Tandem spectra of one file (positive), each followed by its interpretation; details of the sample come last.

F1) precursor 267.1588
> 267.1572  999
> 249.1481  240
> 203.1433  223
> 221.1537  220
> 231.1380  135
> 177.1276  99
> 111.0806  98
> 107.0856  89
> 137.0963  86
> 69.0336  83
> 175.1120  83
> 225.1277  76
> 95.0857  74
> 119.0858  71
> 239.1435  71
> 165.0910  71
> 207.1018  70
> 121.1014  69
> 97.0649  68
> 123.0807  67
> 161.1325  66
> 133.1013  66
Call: Likely formula C15H22O4 ([M+H]+, ion C15H23O4+). Confidence 0.81. RT 15.7 min.
Annotated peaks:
- 69.0336 C4H5O+
- 95.0857 C7H11+
- 97.0649 C6H9O+
- 107.0856 C8H11+
- 111.0806 C7H11O+
- 119.0858 C9H11+
- 121.1014 C9H13+
- 123.0807 C8H11O+
- 133.1013 C10H13+
- 137.0963 C9H13O+
- 161.1325 C12H17+
- 165.0910 C10H13O2+
- 175.1120 C12H15O+ loss of C3H8O3
- 177.1276 C12H17O+ loss of C3H6O3
- 203.1433 C14H19O+ loss of CH2O2 + H2O
- 207.1018 C12H15O3+ loss of C3H8O
- 221.1537 C14H21O2+ loss of CH2O2
- 231.1380 C15H19O2+ loss of 2 H2O
- 249.1481 C15H21O3+ loss of H2O
- 267.1572 C15H23O4+ (precursor)

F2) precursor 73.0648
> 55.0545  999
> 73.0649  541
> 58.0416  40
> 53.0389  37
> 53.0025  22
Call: Likely formula C4H8O ([M+H]+, ion C4H9O+). Likely class: Organooxygen compounds. Confidence 0.95. RT 15.7 min.
Annotated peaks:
- 55.0545 C4H7+ loss of H2O
- 73.0649 C4H9O+ (precursor)
Candidates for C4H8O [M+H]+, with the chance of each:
- 0.47 Butanone, CCC(C)=O
- 0.11 2-methylpropanal, CC(C)C=O
- 0.42 other

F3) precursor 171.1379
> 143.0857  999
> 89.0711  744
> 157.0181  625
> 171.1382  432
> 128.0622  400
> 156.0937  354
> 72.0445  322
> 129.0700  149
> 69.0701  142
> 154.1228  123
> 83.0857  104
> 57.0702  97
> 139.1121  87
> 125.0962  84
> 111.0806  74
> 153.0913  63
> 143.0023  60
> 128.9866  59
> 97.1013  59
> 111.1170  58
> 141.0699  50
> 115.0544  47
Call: Likely formula C10H18O2 ([M+H]+, ion C10H19O2+). RT 15.9 min.

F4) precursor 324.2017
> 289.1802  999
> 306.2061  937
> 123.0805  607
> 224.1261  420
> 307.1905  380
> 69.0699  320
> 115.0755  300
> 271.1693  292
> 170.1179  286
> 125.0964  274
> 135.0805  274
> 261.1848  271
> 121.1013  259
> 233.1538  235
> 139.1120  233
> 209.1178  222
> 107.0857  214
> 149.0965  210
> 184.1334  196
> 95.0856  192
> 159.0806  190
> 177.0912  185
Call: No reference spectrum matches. No confident formula. Fragments with one fitting formula: 121.1013 C9H13+, 115.0755 C6H11O2+, 107.0857 C8H11+, 95.0856 C7H11+, 69.0699 C5H9+. RT 15.8 min.

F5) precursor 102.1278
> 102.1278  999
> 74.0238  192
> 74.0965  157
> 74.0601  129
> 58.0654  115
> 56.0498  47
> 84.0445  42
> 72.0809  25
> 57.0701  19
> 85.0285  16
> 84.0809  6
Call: Likely formula C6H15N ([M+H]+, ion C6H16N+). RT 15.8 min.

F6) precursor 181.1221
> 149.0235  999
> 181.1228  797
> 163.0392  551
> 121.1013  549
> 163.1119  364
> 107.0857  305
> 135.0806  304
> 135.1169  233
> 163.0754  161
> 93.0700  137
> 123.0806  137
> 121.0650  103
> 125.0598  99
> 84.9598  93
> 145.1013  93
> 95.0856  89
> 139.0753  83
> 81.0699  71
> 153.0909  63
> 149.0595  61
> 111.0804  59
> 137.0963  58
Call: The ion is C11H17O2+. Confidence 0.99. RT 15.6 min.
Annotated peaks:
- 81.0699 C6H9+
- 93.0700 C7H9+ loss of C4H8O2
- 95.0856 C7H11+ loss of C4H6O2
- 107.0857 C8H11+ loss of C3H6O2
- 111.0804 C7H11O+ loss of C4H6O
- 121.0650 C8H9O+ loss of C3H8O
- 121.1013 C9H13+ loss of C2H4O2
- 123.0806 C8H11O+ loss of C3H6O
- 125.0598 C7H9O2+ loss of C4H8
- 135.0806 C9H11O+ loss of C2H6O
- 135.1169 C10H15+ loss of CH2O2
- 137.0963 C9H13O+ loss of C2H4O
- 139.0753 C8H11O2+ loss of C3H6
- 145.1013 C11H13+ loss of 2 H2O
- 153.0909 C9H13O2+ loss of C2H4
- 163.1119 C11H15O+ loss of H2O
- 181.1228 C11H17O2+ (precursor)

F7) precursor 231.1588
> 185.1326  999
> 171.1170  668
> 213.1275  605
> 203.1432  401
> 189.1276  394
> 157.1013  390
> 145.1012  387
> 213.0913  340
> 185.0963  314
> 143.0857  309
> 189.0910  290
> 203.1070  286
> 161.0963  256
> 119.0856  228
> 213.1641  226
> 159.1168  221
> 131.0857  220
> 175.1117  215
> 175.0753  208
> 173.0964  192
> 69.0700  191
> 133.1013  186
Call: Tentative composition C12H23O4+. This ion alone may not settle the call. RT 15.8 min.

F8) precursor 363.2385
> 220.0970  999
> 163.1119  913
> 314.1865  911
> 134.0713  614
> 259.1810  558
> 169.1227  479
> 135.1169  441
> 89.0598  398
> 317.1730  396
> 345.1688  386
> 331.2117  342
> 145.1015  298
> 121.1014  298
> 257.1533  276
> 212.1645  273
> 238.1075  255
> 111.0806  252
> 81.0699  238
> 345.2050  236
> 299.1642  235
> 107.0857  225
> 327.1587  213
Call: Tentative composition C18H35O7+. This ion alone may not settle the call. RT 15.8 min.

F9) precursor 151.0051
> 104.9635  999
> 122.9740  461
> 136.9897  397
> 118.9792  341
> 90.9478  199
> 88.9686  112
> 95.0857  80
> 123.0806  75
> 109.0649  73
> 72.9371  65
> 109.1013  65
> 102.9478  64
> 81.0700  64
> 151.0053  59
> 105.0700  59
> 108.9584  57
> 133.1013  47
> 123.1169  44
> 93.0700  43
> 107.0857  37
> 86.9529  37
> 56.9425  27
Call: Likely inorganic or metal-containing ion. Confidence 0.80. RT 15.8 min.

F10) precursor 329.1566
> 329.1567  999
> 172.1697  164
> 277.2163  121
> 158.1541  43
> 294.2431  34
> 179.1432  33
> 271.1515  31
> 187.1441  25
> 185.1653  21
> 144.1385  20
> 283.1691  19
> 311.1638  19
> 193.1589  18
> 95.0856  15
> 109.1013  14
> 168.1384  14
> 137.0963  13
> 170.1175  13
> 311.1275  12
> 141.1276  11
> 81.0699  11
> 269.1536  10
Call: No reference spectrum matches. No confident formula. Fragments with one fitting formula: 144.1385 C8H18NO+, 141.1276 C9H17O+, 137.0963 C9H13O+, 109.1013 C8H13+, 95.0856 C7H11+, 81.0699 C6H9+. RT 15.8 min.

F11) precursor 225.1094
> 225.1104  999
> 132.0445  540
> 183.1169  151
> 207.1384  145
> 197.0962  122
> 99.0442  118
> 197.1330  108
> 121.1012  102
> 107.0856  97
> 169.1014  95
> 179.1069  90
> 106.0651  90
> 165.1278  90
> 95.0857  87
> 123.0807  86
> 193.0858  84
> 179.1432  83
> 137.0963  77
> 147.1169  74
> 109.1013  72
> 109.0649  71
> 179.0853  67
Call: Tentative composition C10H18NaO4+. The call may need more than this one scan. RT 15.8 min.

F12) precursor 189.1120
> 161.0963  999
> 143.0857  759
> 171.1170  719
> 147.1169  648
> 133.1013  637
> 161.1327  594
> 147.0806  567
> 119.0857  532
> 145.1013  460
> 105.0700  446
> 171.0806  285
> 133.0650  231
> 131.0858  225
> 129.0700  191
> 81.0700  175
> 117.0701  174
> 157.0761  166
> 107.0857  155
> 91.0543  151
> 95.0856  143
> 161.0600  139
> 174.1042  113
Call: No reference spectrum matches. No confident formula. Fragments with one fitting formula: 157.0761 C10H9N2+, 95.0856 C7H11+, 81.0700 C6H9+. RT 15.6 min.

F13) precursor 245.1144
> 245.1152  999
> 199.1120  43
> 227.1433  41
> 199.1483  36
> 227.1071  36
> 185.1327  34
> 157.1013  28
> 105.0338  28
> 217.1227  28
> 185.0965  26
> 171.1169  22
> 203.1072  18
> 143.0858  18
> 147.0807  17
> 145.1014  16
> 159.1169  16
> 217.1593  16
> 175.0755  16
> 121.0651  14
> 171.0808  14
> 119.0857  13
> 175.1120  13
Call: The ion is C13H18NaO3+. This ion alone may not settle the call. Confidence 0.97. RT 15.7 min.
Annotated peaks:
- 105.0338 C7H5O+
- 119.0857 C9H11+
- 121.0651 C8H9O+
- 143.0858 C11H11+
- 145.1014 C11H13+
- 147.0807 C10H11O+ loss of C3H7NaO2
- 157.1013 C12H13+ loss of CH5NaO3
- 159.1169 C12H15+ loss of CH3NaO3
- 171.0808 C12H11O+ loss of CH7NaO2
- 171.1169 C13H15+ loss of H3NaO3
- 175.0755 C11H11O2+ loss of C2H7NaO
- 175.1120 C12H15O+ loss of CH3NaO2
- 185.0965 C13H13O+ loss of H5NaO2
- 203.1072 C13H15O2+ loss of H3NaO
- 245.1152 C13H18NaO3+ (precursor)

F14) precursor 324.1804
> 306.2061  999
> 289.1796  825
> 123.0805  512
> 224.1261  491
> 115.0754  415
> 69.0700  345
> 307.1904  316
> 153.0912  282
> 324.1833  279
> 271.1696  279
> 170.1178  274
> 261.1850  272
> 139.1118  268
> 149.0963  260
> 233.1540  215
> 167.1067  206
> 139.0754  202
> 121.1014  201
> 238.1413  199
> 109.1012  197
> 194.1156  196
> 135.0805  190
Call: Tentative composition C17H26NO5+. Confidence 0.81. RT 15.8 min.
Annotated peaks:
- 69.0700 C5H9+
- 109.1012 C8H13+
- 115.0754 C6H11O2+
- 121.1014 C9H13+
- 123.0805 C8H11O+
- 135.0805 C9H11O+
- 139.0754 C8H11O2+
- 139.1118 C9H15O+
- 149.0963 C10H13O+
- 153.0912 C9H13O2+
- 167.1067 C10H15O2+
- 170.1178 C9H16NO2+
- 233.1540 C15H21O2+ loss of C2H5NO3
- 324.1833 C17H26NO5+ (precursor)

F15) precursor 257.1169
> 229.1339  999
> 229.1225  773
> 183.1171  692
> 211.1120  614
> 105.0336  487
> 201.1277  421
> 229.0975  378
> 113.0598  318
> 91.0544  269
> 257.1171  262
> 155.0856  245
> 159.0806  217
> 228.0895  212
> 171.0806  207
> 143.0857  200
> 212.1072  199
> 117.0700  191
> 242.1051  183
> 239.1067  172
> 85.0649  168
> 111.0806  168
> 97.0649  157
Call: The ion is C16H17O3+. Confidence 0.99. RT 15.8 min.
Annotated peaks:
- 85.0649 C5H9O+
- 91.0544 C7H7+
- 97.0649 C6H9O+
- 105.0336 C7H5O+
- 111.0806 C7H11O+
- 113.0598 C6H9O2+
- 117.0700 C9H9+
- 143.0857 C11H11+
- 155.0856 C12H11+
- 159.0806 C11H11O+ loss of C5H6O2
- 171.0806 C12H11O+ loss of C4H6O2
- 183.1171 C14H15+ loss of C2H2O3
- 201.1277 C14H17O+ loss of C2O2
- 211.1120 C15H15O+ loss of CH2O2
- 229.1225 C15H17O2+ loss of CO
- 239.1067 C16H15O2+ loss of H2O
- 257.1171 C16H17O3+ (precursor)

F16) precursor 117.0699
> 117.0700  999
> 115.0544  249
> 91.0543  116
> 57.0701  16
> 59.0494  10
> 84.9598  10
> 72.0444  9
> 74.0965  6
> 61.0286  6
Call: The ion is C9H9+. RT 15.7 min.

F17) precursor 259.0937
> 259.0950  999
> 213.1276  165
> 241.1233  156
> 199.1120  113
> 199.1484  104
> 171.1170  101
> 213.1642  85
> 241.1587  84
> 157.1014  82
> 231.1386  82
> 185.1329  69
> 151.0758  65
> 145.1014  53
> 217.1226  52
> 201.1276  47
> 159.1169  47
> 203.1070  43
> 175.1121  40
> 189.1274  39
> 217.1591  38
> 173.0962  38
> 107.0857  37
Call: Likely formula C13H16O4 ([M+Na]+, ion C13H16NaO4+). RT 15.8 min.

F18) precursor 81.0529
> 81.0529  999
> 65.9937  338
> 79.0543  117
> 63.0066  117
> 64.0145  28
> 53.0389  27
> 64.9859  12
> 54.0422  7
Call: Tentative composition C5H6N+. The selected precursor is its M+1 isotope peak. RT 15.8 min.

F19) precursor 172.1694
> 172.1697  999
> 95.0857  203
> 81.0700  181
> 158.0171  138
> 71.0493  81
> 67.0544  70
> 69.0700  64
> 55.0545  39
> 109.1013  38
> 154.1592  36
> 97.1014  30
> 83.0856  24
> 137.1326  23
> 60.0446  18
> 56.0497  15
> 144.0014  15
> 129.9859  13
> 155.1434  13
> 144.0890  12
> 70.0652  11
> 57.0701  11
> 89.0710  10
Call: Likely formula C10H21NO ([M+H]+, ion C10H22NO+). Confidence 0.81. RT 15.6 min.
Annotated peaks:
- 55.0545 C4H7+
- 56.0497 C3H6N+
- 57.0701 C4H9+
- 60.0446 C2H6NO+
- 67.0544 C5H7+
- 69.0700 C5H9+
- 70.0652 C4H8N+
- 71.0493 C4H7O+
- 81.0700 C6H9+ loss of C4H13NO
- 83.0856 C6H11+ loss of C4H11NO
- 95.0857 C7H11+ loss of C3H11NO
- 97.1014 C7H13+ loss of C3H9NO
- 109.1013 C8H13+ loss of C2H9NO
- 137.1326 C10H17+ loss of H2O + NH3
- 154.1592 C10H20N+ loss of H2O
- 155.1434 C10H19O+ loss of NH3
- 172.1697 C10H22NO+ (precursor)

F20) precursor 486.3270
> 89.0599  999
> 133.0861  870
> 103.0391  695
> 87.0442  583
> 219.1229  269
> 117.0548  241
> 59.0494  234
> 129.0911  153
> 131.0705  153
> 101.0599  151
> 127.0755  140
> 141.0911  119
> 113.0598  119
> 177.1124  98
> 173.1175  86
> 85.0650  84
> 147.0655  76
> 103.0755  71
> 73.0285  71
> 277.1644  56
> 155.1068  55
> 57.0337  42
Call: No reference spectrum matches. Candidate ion formulas, none certain: C22H48NO10+, score 0.36. Fragments with one fitting formula: 155.1068 C9H15O2+, 133.0861 C6H13O3+, 131.0705 C6H11O3+, 127.0755 C7H11O2+, 117.0548 C5H9O3+, 113.0598 C6H9O2+, 103.0755 C5H11O2+, 103.0391 C4H7O3+, 101.0599 C5H9O2+, 89.0599 C4H9O2+, 87.0442 C4H7O2+, 85.0650 C5H9O+, 73.0285 C3H5O2+, 59.0494 C3H7O+. Often a marker: 133.0861 (polyethylene glycol unit), 89.0599 (polyethylene glycol unit); isomers are possible. RT 15.6 min.

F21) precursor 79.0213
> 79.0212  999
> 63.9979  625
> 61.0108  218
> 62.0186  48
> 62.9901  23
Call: Dimethyl sulfoxide, C[S+](C)[O-]; C2H6OS, [M+H]+. No standard was run. Confidence 0.90. RT 15.7 min.
Annotated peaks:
- 61.0108 C2H5S+ loss of H2O
- 79.0212 C2H7OS+ (precursor)
Candidates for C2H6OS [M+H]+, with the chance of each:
- 0.90 Dimethyl sulfoxide, C[S+](C)[O-]
- 0.10 other

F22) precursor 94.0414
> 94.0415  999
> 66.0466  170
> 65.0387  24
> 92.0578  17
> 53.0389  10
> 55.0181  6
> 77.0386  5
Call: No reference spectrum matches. No confident formula. Neutral losses: CO to 66.0466. Fragments with one fitting formula: 65.0387 C5H5+, 53.0389 C4H5+. RT 15.8 min.

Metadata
MS platform: Q Exactive HF
Study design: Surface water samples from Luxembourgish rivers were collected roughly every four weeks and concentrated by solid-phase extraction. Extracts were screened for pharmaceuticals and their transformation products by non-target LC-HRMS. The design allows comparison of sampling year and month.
Material: river surface water
Method: LC-HRMS Q Exactive HF, positive mode
Setting: river, Luxembourg monitoring
Extract: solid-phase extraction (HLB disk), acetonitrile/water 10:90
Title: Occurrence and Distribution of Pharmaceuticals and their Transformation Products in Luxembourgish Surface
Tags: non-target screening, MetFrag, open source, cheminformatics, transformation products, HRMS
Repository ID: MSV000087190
